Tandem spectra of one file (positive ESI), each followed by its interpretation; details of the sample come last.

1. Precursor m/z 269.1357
269.136 [678] "C12H22NaO5+ (precursor)"; 181.083 [1000] "C8H14NaO3+ (C4H8O2 lost)"; 165.977 [65]; 123.042 [854] "C5H8NaO2+ (C7H14O3 lost)"; 83.933 [79]; 80.948 [75]; 73.029 [63] "C3H5O2+ (C9H17NaO3 lost)"; 51.053 [48]
Annotation?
Tentative composition C12H22NaO5+. (p = 0.57). RT 1.8 min.

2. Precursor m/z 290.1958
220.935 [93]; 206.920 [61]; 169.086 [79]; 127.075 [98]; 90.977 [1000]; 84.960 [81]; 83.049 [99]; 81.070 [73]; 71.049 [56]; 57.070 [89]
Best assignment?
Tentative composition C14H28NO5+. A better scan would help confirm this. RT 1.8 min.

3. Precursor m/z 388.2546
371.228 [191] "C16H35O9+ (NH3 lost)"; 177.112 [155] "C8H17O4+ from *CCOCCOCCOCCO"; 163.075 [42] "C10H11O2+"; 134.089 [44]; 133.086 [589] "C6H13O3+ from *CCOCCOCCO"; 89.060 [1000] "C4H9O2+ from *CCOCCO"
Annotation?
Likely Octaethylene glycol, OCCOCCOCCOCCOCCOCCOCCOCCO (C16H34O9, [M+NH4]+). Likely class: Organooxygen compounds. (p = 0.90). RT 1.8 min.
Chance of each structure for C16H34O9 [M+NH4]+: Octaethylene glycol, OCCOCCOCCOCCOCCOCCOCCOCCO 0.90; not listed 0.10

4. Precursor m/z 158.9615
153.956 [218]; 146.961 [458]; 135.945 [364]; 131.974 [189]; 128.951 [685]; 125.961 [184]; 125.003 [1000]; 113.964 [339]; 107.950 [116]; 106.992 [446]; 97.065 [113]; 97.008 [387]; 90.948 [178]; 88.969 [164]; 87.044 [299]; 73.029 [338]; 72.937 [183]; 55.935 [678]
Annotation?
Reads as inorganic or metal-containing ion. (p = 0.80). RT 1.8 min.

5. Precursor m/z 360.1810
185.081 [54] "C9H13O4+ (C11H13NO lost)"; 164.078 [44]; 163.076 [760] "C10H11O2+ (C10H15NO3 lost)"; 159.065 [295] "C7H11O4+"; 149.060 [162] "C9H9O2+"; 146.118 [660]; 129.018 [120] "C5H5O4+"; 123.117 [293] "C9H15+"; 115.039 [43] "C5H7O3+"; 105.034 [363] "C7H5O+"; 102.091 [1000]; 99.044 [94] "C5H7O2+"; 81.070 [42] "C6H9+"; 62.060 [133]
Annotation?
Tentative composition C20H26NO5+. (p = 0.75). RT 1.8 min.

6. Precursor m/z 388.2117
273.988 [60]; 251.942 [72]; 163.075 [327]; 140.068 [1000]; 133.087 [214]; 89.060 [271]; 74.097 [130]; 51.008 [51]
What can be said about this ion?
Tentative composition C22H30NO5+. The call may need more than this one scan. Some main peaks are unassigned, so the spectrum may be mixed. RT 1.8 min.

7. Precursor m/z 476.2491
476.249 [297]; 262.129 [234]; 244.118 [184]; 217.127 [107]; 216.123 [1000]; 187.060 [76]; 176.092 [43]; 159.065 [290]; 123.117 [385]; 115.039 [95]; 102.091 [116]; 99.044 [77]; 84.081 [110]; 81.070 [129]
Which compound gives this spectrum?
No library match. Tentative formulas, best first: C22H38NO10+ (score 0.40, explains 92%). Small ions: 123.117 C9H15+, 115.039 C5H7O3+, 84.081 C5H10N+, 81.070 C6H9+. RT 1.8 min.

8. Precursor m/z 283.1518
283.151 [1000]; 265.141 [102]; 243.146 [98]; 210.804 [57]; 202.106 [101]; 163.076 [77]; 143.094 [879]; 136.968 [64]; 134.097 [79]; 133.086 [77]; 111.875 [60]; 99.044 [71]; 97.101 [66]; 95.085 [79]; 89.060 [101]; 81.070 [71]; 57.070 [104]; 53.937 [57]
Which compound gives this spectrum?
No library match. No confident formula. Mass differences fit H2O to 265.141. Small ions: 134.097 C9H12N+, 97.101 C7H13+, 95.085 C7H11+, 89.060 C4H9O2+, 81.070 C6H9+, 57.070 C4H9+. RT 1.8 min.

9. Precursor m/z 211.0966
194.045 [69]; 166.050 [73]; 150.063 [111]; 149.060 [1000] "C9H9O2+ (C2H6O2 lost)"; 106.037 [46]; 105.034 [602] "C7H5O+ (C4H10O3 lost)"; 80.948 [72]
Annotation?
Tentatively 2-(2-Hydroxyethoxy)ethyl benzoate, O=C(OCCOCCO)c1ccccc1 or a related isomer (C11H14O4, [M+H]+). (p = 0.52). RT 1.8 min.
Chance of each structure for C11H14O4 [M+H]+: 2-(2-Hydroxyethoxy)ethyl benzoate, O=C(OCCOCCO)c1ccccc1 0.44; not listed 0.56

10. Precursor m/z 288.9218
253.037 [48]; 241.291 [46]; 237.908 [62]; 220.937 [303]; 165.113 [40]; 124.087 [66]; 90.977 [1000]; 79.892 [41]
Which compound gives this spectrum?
Reads as inorganic or metal-containing ion. (p = 0.80). RT 1.8 min.

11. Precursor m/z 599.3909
599.390 [398] "C31H55N2O9+ (precursor)"; 302.195 [64] "C15H28NO5+"; 299.204 [78]; 298.201 [435] "C16H28NO4+"; 285.181 [89] "C14H25N2O4+"; 217.127 [72]; 216.123 [1000] "C10H18NO4+"; 202.108 [124] "C9H16NO4+"; 185.173 [117]; 184.170 [912] "C11H22NO+"; 166.159 [139] "C11H20N+"; 159.065 [200] "C7H11O4+"; 123.117 [338] "C9H15+"; 116.107 [78] "C6H14NO+"; 115.039 [77] "C5H7O3+"; 102.092 [93] "C5H12NO+"; 84.081 [570] "C5H10N+"; 81.070 [111] "C6H9+"
Which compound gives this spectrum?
Tentative composition C31H55N2O9+. (p = 0.67). RT 1.8 min.

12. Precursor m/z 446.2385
446.238 [295] "C21H36NO9+ (precursor)"; 145.050 [56] "C6H9O4+"; 123.117 [166] "C9H15+"; 102.091 [1000] "C5H12NO+"; 81.070 [44] "C6H9+"; 62.061 [46] "C2H8NO+"
What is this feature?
Tentative composition C21H36NO9+. (p = 0.52). RT 1.9 min.
Chance of each structure for C21H35NO9 [M+H]+: CC1(C)CC(OC(=O)CCC(=O)OCCOC(=O)CCC(=O)O)CC(C)(C)N1CCO (in silico) 0.21; not listed 0.79

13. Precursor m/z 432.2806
415.255 [114] "C18H39O10+ (NH3 lost)"; 177.113 [155] "C8H17O4+ from *CCOCCOCCOCCO"; 134.090 [49]; 133.086 [575] "C6H13O3+ from *CCOCCOCCO"; 89.060 [1000] "C4H9O2+ from *CCOCCO"
What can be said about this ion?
Likely Nonaethylene glycol, OCCOCCOCCOCCOCCOCCOCCOCCOCCO (C18H38O10, [M+NH4]+). (p = 0.88). RT 1.9 min.
Chance of each structure for C18H38O10 [M+NH4]+: Nonaethylene glycol, OCCOCCOCCOCCOCCOCCOCCOCCOCCO 0.88; not listed 0.12

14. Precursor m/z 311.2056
282.075 [68]; 238.087 [184]; 159.102 [60] "C8H15O3+ (C6H16O4 lost)"; 141.091 [197] "C8H13O2+ (C6H18O5 lost)"; 133.086 [64] "C6H13O3+ (C8H18O4 lost)"; 127.075 [73] "C7H11O2+ (C7H20O5 lost)"; 101.060 [106] "C5H9O2+"; 99.044 [67] "C5H7O2+"; 89.060 [89] "C4H9O2+"; 87.044 [233] "C4H7O2+"; 85.065 [57] "C5H9O+"; 83.049 [1000] "C5H7O+"; 80.948 [65]; 71.049 [307] "C4H7O+"; 59.050 [86] "C3H7O+"
Annotation?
Tentative composition C14H31O7+. (p = 0.64). RT 1.9 min.
Chance of each structure for C14H30O7 [M+H]+: CC(O)COCC(CO)(COCC(C)O)COCC(C)O 0.15; not listed 0.85

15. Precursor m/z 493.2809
493.282 [1000] "C28H37N4O4+ (precursor)"; 464.253 [137] "C27H34N3O4+ (CH3N lost)"; 450.240 [46] "C26H32N3O4+ (C2H5N lost)"; 266.089 [185]; 265.086 [720] "C17H13O3+"; 251.071 [270] "C16H11O3+"; 229.203 [241] "C11H25N4O+"; 214.191 [84] "C11H24N3O+"; 212.176 [60] "C11H22N3O+"; 155.118 [558] "C8H15N2O+"; 129.139 [143] "C7H17N2+"; 124.087 [138] "C6H10N3+"; 120.057 [137]; 119.050 [222] "C8H7O+"; 112.112 [85] "C7H14N+"; 110.096 [56] "C7H12N+"; 100.076 [168] "C5H10NO+"; 98.096 [234] "C6H12N+"
Best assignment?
Tentatively O=C1C2c3cc(ccc3OC2c2ccc(O)cc2)C2CC(O)=NCCCN1CCCCNCCCN2 or a related isomer (C28H36N4O4, [M+H]+). Likely class: 2-arylbenzofuran flavonoids. (p = 0.52). RT 1.9 min.
Chance of each structure for C28H36N4O4 [M+H]+: O=C1C2c3cc(ccc3OC2c2ccc(O)cc2)C2CC(O)=NCCCN1CCCCNCCCN2 0.35; O=C1CC2NCCCNCCCCN(CCCN1)C(=O)C=Cc1ccc(O)c(c1)Oc1ccc2cc1 0.12; O=C1CC2NCCCNCCCCN(CCCN1)C(=O)C1c3c(cccc32)OC1c1ccc(O)cc1 0.11; O=C1CC2NCCCCNCCCN(CCCN1)C(=O)C1c3cc2ccc3OC1c1ccc(O)cc1 0.06; not listed 0.36

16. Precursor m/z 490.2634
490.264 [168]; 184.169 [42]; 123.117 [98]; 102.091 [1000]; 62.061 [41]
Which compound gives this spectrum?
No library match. Tentative formulas, best first: C27H40NO5S+ (score 0.31, explains 75%); C23H40NO10+ (score 0.12, explains 70%). Small ions: 123.117 C9H15+. RT 1.9 min.

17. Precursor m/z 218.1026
203.143 [44]; 194.943 [139]; 173.081 [47] "C8H13O4+ (CH3NO lost)"; 172.097 [169] "C8H14NO3+ (CH2O2 lost)"; 159.084 [55]; 158.081 [1000] "C7H12NO3+ (C2H4O2 lost)"; 112.076 [42] "C6H10NO+ (C3H6O4 lost)"; 90.977 [44]; 87.044 [832] "C4H7O2+ (C5H9NO3 lost)"; 86.060 [133] "C4H8NO+ (C5H8O4 lost)"; 80.948 [76]; 73.029 [663] "C3H5O2+ (C6H11NO3 lost)"
Which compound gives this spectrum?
Ion C9H16NO5+, likely [M+H]+ of C9H15NO5; structure open. (p = 0.81). RT 1.9 min.

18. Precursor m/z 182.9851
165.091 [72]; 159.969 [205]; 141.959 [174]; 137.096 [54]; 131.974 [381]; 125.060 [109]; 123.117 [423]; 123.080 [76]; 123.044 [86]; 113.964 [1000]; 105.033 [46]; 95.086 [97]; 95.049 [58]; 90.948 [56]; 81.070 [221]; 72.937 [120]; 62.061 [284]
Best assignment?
Likely iron adduct ion: FeC5H7N2O2+. A better scan would help confirm this. (p = 0.92). RT 1.9 min.

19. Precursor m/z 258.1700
258.169 [109] "C13H24NO4+ (precursor)"; 140.068 [136]; 124.121 [83]; 123.117 [1000] "C9H15+ (C4H9NO4 lost)"; 102.091 [47]; 95.086 [51] "C7H11+ (C6H13NO4 lost)"; 81.070 [265] "C6H9+ (C7H15NO4 lost)"; 67.055 [52] "C5H7+ (C8H17NO4 lost)"; 58.066 [53]; 57.070 [44] "C4H9+"
What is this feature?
Ion C13H24NO4+, likely [M+NH4]+ of C13H20O4; structure open. (p = 0.80). RT 1.9 min.

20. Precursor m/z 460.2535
460.255 [400] "C22H38NO9+ (precursor)"; 272.150 [46] "C13H22NO5+ (C9H16O4 lost)"; 247.137 [133]; 246.134 [1000] "C11H20NO5+"; 216.123 [487] "C10H18NO4+"; 189.076 [241] "C8H13O5+"; 159.065 [125] "C7H11O4+"; 145.050 [79] "C6H9O4+"; 123.117 [363] "C9H15+"; 115.039 [43] "C5H7O3+"; 102.091 [149] "C5H12NO+"; 101.024 [82] "C4H5O3+"; 99.044 [55] "C5H7O2+"; 89.060 [46] "C4H9O2+"; 84.081 [123] "C5H10N+"; 81.070 [134] "C6H9+"
Identity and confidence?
Ion C22H38NO9+, likely [M+H]+ of C22H37NO9; structure open. (p = 0.86). RT 1.9 min.
Chance of each structure for C22H37NO9 [M+H]+: COC(=O)CCC(=O)OC1CC(C)(C)N(CCOC(=O)CCC(=O)OCCO)C(C)(C)C1 (in silico) 0.20; not listed 0.80

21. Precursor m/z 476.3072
262.130 [59]; 244.119 [43] "C11H18NO5+"; 217.126 [273]; 216.123 [513] "C10H18NO4+"; 177.112 [127] "C8H17O4+"; 165.021 [43]; 159.065 [145] "C7H11O4+"; 133.086 [574] "C6H13O3+"; 124.120 [66]; 123.117 [155] "C9H15+"; 102.091 [45]; 99.044 [66] "C5H7O2+"; 90.063 [42]; 89.060 [1000] "C4H9O2+"; 84.081 [51]; 81.070 [78] "C6H9+"; 80.948 [44]
What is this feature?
Tentative composition C20H46NO11+. (p = 0.81). RT 1.9 min.

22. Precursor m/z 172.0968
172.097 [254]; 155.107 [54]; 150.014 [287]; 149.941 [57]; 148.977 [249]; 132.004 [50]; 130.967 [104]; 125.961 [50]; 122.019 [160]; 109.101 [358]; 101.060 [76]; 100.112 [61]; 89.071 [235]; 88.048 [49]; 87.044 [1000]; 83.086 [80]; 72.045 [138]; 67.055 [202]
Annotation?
Tentative composition C8H14NO3+. RT 1.9 min.

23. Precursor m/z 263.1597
196.847 [69]; 174.100 [62]; 172.096 [78] "C8H14NO3+ (C3H9NO2 lost)"; 159.083 [62]; 158.082 [1000] "C7H12NO3+ (C4H11NO2 lost)"; 118.991 [68]; 96.120 [58]; 87.044 [247] "C4H7O2+ (C7H16N2O3 lost)"; 84.960 [88]; 78.871 [68]; 73.029 [115] "C3H5O2+ (C8H18N2O3 lost)"; 67.055 [57] "C5H7+ (C6H16N2O5 lost)"
Which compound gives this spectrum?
Tentative composition C11H23N2O5+. This ion alone may not settle the call. (p = 0.86). RT 2.0 min.

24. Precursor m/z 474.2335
474.234 [370] "C22H36NO10+ (precursor)"; 261.117 [118]; 260.113 [1000] "C11H18NO6+"; 220.082 [41] "C8H14NO6+"; 217.126 [43]; 216.123 [428] "C10H18NO4+"; 203.055 [310] "C8H11O6+"; 159.066 [105] "C7H11O4+"; 124.120 [44]; 123.117 [365] "C9H15+"; 115.039 [68] "C5H7O3+"; 102.091 [103] "C5H12NO+"; 99.044 [104] "C5H7O2+"; 84.081 [114] "C5H10N+"; 81.070 [130] "C6H9+"
Which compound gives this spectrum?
Tentative composition C22H36NO10+. (p = 0.70). RT 2.0 min.

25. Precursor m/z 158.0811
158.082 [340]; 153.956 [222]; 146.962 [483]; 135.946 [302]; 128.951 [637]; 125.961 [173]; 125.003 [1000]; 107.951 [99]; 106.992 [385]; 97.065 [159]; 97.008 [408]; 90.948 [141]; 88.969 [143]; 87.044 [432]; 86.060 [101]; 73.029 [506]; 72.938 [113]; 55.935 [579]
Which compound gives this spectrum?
Tentative composition C7H12NO3+. Some main peaks are unassigned, so the spectrum may be mixed. RT 2.0 min.

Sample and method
MS platform: Q Exactive
Method: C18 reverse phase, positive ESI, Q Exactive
Run type: blank
Accession: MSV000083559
